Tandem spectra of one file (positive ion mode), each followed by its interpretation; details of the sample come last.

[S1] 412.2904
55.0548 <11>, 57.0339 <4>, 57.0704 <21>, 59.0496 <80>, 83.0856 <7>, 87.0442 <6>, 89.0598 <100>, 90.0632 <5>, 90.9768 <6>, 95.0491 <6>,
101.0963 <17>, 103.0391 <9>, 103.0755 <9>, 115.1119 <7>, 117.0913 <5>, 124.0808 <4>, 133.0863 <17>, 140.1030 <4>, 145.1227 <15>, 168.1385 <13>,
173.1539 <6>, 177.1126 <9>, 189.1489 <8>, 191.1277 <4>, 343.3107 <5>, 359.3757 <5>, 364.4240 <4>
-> Candidate ion formulas, none certain: C19H42NO8+ (score 0.57, explains 94%). If right, neutral C19H38O8, [M+NH4]+. If C19H42NO8+: peaks explained: 191.1277 C9H19O4+, 189.1489 C10H21O3+, 177.1126 C8H17O4+, 173.1539 C10H21O2+, 168.1385 C10H18NO+, 145.1227 C8H17O2+, 133.0863 C6H13O3+, 117.0913 C6H13O2+, 115.1119 C7H15O+, 103.0755 C5H11O2+, 103.0391 C4H7O3+, 101.0963 C6H13O+, 95.0491 C6H7O+, 89.0598 C4H9O2+, 87.0442 C4H7O2+, 83.0856 C6H11+, 59.0496 C3H7O+, 57.0704 C4H9+, 57.0339 C3H5O+, 55.0548 C4H7+. Retention 4.2 min.

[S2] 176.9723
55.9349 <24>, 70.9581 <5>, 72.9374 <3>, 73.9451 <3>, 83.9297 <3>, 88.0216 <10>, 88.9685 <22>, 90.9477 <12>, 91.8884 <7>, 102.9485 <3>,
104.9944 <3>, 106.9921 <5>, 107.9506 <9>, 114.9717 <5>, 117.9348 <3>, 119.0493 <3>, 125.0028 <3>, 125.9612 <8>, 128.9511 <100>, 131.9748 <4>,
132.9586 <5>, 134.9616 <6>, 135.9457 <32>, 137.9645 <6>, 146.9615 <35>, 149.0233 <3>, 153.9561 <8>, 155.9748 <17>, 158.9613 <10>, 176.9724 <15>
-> Likely inorganic or metal-containing ion. (p = 0.80). Retention 4.2 min.

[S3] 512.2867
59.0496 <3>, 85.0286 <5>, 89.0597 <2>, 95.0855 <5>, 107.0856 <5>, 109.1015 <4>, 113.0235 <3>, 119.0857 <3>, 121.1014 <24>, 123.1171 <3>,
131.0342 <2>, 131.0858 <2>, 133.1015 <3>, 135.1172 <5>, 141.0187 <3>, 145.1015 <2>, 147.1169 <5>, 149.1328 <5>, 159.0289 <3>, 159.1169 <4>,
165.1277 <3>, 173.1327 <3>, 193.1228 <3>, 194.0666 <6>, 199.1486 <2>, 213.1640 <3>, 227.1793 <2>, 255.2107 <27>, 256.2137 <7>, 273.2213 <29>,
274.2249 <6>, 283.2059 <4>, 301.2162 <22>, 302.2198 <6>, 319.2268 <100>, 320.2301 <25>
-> Ion C26H42NO9+, likely [M+NH4]+ of C26H38O9; structure open. (p = 0.89). Retention 4.2 min.
Peak formulas, by exact mass: 85.0286 C4H5O2+; 95.0855 C7H11+; 107.0856 C8H11+; 109.1015 C8H13+; 121.1014 C9H13+; 135.1172 C10H15+; 147.1169 C11H15+; 149.1328 C11H17+; 194.0666 C6H12NO6+; 255.2107 C19H27+; 273.2213 C19H29O+; 283.2059 C20H27O+; 301.2162 C20H29O2+; 319.2268 C20H31O3+ loss of C6H11NO6

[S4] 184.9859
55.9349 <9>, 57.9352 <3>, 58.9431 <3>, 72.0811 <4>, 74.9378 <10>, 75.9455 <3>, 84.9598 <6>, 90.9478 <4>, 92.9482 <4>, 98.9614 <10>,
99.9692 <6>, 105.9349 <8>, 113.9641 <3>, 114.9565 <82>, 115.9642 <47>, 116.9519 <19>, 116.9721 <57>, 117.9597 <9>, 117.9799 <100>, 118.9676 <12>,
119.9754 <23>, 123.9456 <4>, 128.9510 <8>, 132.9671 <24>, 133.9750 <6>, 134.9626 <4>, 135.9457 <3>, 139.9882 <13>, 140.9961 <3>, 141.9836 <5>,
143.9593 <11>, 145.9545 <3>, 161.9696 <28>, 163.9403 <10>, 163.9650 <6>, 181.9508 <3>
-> Likely inorganic or metal-containing ion. (p = 0.80). Retention 4.2 min.

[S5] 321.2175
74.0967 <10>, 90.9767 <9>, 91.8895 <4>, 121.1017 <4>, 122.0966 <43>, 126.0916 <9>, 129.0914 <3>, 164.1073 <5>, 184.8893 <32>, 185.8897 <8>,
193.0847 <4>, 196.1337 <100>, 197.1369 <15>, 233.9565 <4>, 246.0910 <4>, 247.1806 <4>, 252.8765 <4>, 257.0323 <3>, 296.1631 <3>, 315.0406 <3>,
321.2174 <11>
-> Ion C18H29N2O3+, likely [M+H]+ of C18H28N2O3; structure open. A better scan would help confirm this. (p = 0.80). Retention 4.2 min.
Peak formulas, by exact mass: 74.0967 C4H12N+; 122.0966 C8H12N+ loss of C10H17NO3; 126.0916 C7H12NO+ loss of C11H17NO2; 164.1073 C10H14NO+ loss of C8H15NO2; 196.1337 C11H18NO2+ loss of C7H11NO; 247.1806 C15H23N2O+ loss of C3H6O2; 321.2174 C18H29N2O3+ (precursor)

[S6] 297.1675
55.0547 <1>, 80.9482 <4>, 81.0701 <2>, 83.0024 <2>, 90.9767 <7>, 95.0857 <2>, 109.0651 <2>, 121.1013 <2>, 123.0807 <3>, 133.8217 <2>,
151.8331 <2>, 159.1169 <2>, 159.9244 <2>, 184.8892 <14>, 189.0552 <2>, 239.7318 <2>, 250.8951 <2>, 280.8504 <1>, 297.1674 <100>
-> Ion formula C14H26NaO5+; adduct and structure open. This ion alone may not settle the call. Retention 4.2 min.

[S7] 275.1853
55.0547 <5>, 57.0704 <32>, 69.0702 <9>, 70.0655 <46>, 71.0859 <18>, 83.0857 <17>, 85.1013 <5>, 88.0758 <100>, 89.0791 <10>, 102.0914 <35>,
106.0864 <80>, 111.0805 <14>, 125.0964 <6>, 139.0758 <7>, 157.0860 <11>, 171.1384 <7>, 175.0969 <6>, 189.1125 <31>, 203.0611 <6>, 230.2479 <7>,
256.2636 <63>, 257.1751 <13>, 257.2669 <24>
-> Losses from the precursor: H2O to 257.1751. Low-mass fragments fit 171.1384 C10H19O2+, 157.0860 C8H13O3+, 125.0964 C8H13O+, 111.0805 C7H11O+, 102.0914 C5H12NO+, 88.0758 C4H10NO+, 85.1013 C6H13+, 83.0857 C6H11+, 71.0859 C5H11+, 70.0655 C4H8N+, 69.0702 C5H9+, 57.0704 C4H9+, 55.0547 C4H7+. Often a marker: 70.0655 (proline immonium); isomers are possible. Retention 4.2 min.

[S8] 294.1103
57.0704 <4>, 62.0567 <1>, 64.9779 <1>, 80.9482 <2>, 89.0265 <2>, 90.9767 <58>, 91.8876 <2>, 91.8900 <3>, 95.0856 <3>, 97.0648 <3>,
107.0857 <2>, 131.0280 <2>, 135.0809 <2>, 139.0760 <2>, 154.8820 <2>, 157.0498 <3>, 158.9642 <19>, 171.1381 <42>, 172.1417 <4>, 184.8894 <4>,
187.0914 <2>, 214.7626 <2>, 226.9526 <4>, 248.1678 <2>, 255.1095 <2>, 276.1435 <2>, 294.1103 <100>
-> Ion formula C16H17NNaO3+; adduct and structure open. This ion alone may not settle the call. Some main peaks are unassigned, so the spectrum may be mixed. Retention 4.3 min.

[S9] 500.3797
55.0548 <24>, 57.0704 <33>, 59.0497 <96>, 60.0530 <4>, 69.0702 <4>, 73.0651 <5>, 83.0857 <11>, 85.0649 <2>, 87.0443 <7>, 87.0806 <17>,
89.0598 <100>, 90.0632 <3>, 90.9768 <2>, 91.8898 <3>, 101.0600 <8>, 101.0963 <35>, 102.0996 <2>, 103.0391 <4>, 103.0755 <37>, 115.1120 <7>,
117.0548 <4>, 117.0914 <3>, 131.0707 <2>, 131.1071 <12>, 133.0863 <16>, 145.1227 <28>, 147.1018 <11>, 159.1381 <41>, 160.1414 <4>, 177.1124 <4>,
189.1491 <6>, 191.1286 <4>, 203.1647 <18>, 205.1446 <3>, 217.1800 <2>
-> Tentatively CCCCOCCOCCOCCOCCOCCOCCOCCOCCOCCCC or a related isomer (C24H50O9, [M+NH4]+). Class: Organooxygen compounds. (p = 0.51). Retention 4.3 min.
Possible structures for C24H50O9 [M+NH4]+ (probability): CCCCOCCOCCOCCOCCOCCOCCOCCOCCOCCCC (0.28); CCCCOCCOCCOCC(C)OCC(C)OCC(C)OCC(C)OCCOCCO (in silico) (0.03); other (0.69)
Peak formulas, by exact mass: 55.0548 C4H7+; 57.0704 C4H9+; 59.0497 C3H7O+; 73.0651 C4H9O+; 83.0857 C6H11+; 87.0443 C4H7O2+; 87.0806 C5H11O+; 89.0598 C4H9O2+; 101.0600 C5H9O2+; 101.0963 C6H13O+; 103.0391 C4H7O3+; 103.0755 C5H11O2+; 115.1120 C7H15O+; 131.1071 C7H15O2+; 133.0863 C6H13O3+; 145.1227 C8H17O2+; 147.1018 C7H15O3+; 159.1381 C9H19O2+; 189.1491 C10H21O3+; 203.1647 C11H23O3+

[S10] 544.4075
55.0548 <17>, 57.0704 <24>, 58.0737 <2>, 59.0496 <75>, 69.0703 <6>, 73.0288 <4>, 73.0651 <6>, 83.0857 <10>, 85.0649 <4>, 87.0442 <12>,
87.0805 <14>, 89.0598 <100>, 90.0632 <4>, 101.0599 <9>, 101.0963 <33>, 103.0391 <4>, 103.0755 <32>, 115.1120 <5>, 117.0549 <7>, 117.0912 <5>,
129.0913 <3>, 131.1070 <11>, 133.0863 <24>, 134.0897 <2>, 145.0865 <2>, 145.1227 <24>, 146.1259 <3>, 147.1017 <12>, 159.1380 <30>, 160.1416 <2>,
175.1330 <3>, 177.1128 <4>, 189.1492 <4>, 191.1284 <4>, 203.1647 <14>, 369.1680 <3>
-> Low-mass fragments fit 159.1380 C9H19O2+, 147.1017 C7H15O3+, 145.1227 C8H17O2+, 133.0863 C6H13O3+, 131.1070 C7H15O2+, 117.0549 C5H9O3+, 115.1120 C7H15O+, 103.0755 C5H11O2+, 101.0963 C6H13O+, 101.0599 C5H9O2+, 89.0598 C4H9O2+, 87.0805 C5H11O+, 87.0442 C4H7O2+, 83.0857 C6H11+, 73.0651 C4H9O+, 69.0703 C5H9+, 59.0496 C3H7O+, 57.0704 C4H9+, 55.0548 C4H7+. Often a marker: 133.0863 (polyethylene glycol unit), 89.0598 (polyethylene glycol unit); isomers are possible. Retention 4.3 min.

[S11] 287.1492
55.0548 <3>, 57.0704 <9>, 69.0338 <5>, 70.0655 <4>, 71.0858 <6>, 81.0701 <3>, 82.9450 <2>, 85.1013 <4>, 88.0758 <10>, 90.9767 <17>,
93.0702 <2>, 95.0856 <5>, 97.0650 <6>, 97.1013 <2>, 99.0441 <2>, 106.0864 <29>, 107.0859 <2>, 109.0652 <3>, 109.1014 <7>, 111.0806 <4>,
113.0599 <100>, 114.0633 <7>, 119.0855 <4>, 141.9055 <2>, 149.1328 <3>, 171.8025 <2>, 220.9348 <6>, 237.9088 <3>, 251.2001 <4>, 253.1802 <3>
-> [M+H]+ of C14H22O6; best candidate, uncertain: C=C(C)C(=O)OCCOCCOCCOC(=O)C(=C)C. (p = 0.60). Retention 4.3 min.
Possible structures for C14H22O6 [M+H]+ (probability): C=C(C)C(=O)OCCOCCOCCOC(=O)C(=C)C (0.60); other (0.40)
Peak formulas, by exact mass: 57.0704 C4H9+; 69.0338 C4H5O+; 71.0858 C5H11+; 95.0856 C7H11+ loss of C7H12O6; 97.0650 C6H9O+ loss of C8H14O5; 109.1014 C8H13+ loss of C6H10O6; 113.0599 C6H9O2+ loss of C8H14O4

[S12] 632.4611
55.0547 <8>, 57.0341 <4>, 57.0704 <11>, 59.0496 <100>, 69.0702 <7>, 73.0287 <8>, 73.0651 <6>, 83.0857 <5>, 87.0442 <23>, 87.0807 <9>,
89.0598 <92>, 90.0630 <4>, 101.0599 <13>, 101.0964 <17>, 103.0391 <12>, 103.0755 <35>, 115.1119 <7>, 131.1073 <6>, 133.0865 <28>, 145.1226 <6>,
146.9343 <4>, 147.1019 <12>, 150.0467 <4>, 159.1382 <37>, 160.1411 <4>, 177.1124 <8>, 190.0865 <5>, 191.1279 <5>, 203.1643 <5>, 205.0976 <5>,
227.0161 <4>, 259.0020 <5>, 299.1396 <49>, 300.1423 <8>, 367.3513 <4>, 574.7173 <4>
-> Ion C30H66NO12+, likely [M+NH4]+ of C30H62O12; structure open. Class: Organooxygen compounds. (p = 0.78). Retention 4.3 min.
Possible structures for C30H62O12 [M+NH4]+ (probability): CCCCOCCOCCOCCOCCOCCOCCOCCOCCOCCOCCOCCOCCCC (0.48); other (0.52)
Peak formulas, by exact mass: 55.0547 C4H7+; 57.0341 C3H5O+; 57.0704 C4H9+; 59.0496 C3H7O+; 69.0702 C5H9+; 73.0287 C3H5O2+; 73.0651 C4H9O+; 83.0857 C6H11+; 87.0442 C4H7O2+; 87.0807 C5H11O+; 89.0598 C4H9O2+; 101.0599 C5H9O2+; 101.0964 C6H13O+; 103.0391 C4H7O3+; 103.0755 C5H11O2+; 115.1119 C7H15O+; 131.1073 C7H15O2+; 133.0865 C6H13O3+; 145.1226 C8H17O2+; 147.1019 C7H15O3+; 159.1382 C9H19O2+; 177.1124 C8H17O4+; 190.0865 C11H12NO2+; 191.1279 C9H19O4+; 203.1643 C11H23O3+

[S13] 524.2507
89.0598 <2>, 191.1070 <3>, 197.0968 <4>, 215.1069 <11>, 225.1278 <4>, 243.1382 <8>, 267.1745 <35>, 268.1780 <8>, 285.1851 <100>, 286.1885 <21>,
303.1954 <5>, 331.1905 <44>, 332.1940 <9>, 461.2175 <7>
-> Ion C26H38NO10+, likely [M+NH4]+ of C26H34O10; structure open. Class: Prenol lipids. (p = 0.89). Retention 4.3 min.
Peak formulas, by exact mass: 197.0968 C14H13O+; 215.1069 C14H15O2+; 225.1278 C16H17O+; 243.1382 C16H19O2+; 267.1745 C19H23O+; 285.1851 C19H25O2+; 303.1954 C19H27O3+; 331.1905 C20H27O4+ loss of C6H11NO6; 461.2175 C25H33O8+ loss of CH5NO2

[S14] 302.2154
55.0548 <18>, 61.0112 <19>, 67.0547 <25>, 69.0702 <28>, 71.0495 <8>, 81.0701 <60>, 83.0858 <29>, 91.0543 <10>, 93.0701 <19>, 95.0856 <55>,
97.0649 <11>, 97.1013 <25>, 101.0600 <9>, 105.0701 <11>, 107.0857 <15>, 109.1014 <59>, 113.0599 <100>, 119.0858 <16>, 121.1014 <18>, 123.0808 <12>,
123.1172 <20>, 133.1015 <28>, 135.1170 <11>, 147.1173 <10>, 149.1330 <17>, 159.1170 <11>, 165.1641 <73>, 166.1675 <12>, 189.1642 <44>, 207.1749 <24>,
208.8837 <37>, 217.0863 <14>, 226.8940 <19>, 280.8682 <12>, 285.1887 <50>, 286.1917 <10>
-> Candidate ion formulas, none certain: C16H32NO2S+ (score 0.45, explains 91%). Losses from the precursor: NH3 to 285.1887. Low-mass fragments fit 165.1641 C12H21+, 123.1172 C9H15+, 113.0599 C6H9O2+, 109.1014 C8H13+, 101.0600 C5H9O2+, 97.1013 C7H13+, 97.0649 C6H9O+, 95.0856 C7H11+, 93.0701 C7H9+, 91.0543 C7H7+, 83.0858 C6H11+, 81.0701 C6H9+, 71.0495 C4H7O+, 69.0702 C5H9+, 67.0547 C5H7+, 55.0548 C4H7+. Retention 4.3 min.

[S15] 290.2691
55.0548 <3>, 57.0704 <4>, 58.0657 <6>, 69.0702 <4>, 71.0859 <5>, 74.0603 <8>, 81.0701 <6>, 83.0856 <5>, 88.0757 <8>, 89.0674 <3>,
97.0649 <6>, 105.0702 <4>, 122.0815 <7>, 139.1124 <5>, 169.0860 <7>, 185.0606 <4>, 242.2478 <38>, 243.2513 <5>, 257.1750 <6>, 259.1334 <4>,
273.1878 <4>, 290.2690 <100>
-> Tentative composition C16H36NO3+. (p = 0.70). Retention 4.3 min.
Peak formulas, by exact mass: 55.0548 C4H7+; 57.0704 C4H9+; 58.0657 C3H8N+; 69.0702 C5H9+; 71.0859 C5H11+; 74.0603 C3H8NO+; 81.0701 C6H9+; 83.0856 C6H11+; 88.0757 C4H10NO+; 97.0649 C6H9O+ loss of C10H27NO2; 105.0702 C8H9+ loss of C8H27NO3; 122.0815 C4H12NO3+ loss of C12H24; 139.1124 C9H15O+ loss of C7H21NO2; 242.2478 C15H32NO+ loss of CH4O2; 290.2690 C16H36NO3+ (precursor)

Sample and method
Source: Homo sapiens
Acquired on: Q Exactive
Study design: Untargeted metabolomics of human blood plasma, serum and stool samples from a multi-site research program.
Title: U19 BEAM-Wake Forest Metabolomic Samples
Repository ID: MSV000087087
